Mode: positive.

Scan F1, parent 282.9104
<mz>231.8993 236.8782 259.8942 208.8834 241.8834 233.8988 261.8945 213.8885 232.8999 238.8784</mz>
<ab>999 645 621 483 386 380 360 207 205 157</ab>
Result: Reads as inorganic or metal-containing ion. Confidence 0.80. RT 11.0 min.

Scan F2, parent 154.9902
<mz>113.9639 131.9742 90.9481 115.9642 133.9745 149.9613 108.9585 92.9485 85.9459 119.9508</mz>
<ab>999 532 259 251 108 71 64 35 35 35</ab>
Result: Reads as inorganic or metal-containing ion. Confidence 0.80. RT 11.0 min.

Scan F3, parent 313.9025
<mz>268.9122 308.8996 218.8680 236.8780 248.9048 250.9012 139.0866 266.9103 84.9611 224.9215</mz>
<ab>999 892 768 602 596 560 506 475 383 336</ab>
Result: Reads as inorganic or metal-containing ion. Confidence 0.80. RT 11.0 min.

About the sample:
MS platform: Q Exactive
Preparation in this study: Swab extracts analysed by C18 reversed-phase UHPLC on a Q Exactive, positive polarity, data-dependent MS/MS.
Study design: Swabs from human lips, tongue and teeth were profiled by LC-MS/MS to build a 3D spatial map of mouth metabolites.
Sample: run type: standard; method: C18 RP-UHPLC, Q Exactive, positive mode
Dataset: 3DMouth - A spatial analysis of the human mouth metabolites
Keywords: Human, Swab, Mouth, Teeth
Repository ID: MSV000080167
